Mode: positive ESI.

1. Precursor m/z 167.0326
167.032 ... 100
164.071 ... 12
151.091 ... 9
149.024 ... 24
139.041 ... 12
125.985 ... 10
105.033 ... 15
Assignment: C8H7O4+; most likely C8H6O4 as [M+H]+. No structure assigned. tR 131 s.

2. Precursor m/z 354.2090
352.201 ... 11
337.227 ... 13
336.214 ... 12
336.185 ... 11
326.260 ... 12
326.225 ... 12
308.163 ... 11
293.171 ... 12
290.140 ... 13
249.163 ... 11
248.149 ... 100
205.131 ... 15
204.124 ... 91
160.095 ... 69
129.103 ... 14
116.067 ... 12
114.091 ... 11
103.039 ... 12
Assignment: C15H32NO8+; most likely C15H31NO8 as [M+H]+. No structure assigned. This scan alone may not settle the call. tR 135 s.
Annotated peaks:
- 103.039: C4H7O3+
- 114.091: C6H12NO+
- 160.095: C7H14NO3+
- 204.124: C9H18NO4+
- 248.149: C11H22NO5+

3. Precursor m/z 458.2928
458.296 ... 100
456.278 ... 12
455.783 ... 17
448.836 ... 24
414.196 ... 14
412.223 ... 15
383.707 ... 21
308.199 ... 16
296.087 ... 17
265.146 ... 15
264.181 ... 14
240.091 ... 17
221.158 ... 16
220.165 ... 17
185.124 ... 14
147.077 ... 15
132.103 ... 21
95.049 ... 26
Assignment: Tentative composition C20H44NO10+. This scan alone may not settle the call. tR 136 s.

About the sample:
MS platform: maXis
Preparation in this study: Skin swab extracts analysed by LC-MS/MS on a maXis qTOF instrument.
Run type: pooled QC
Project: skin swabs
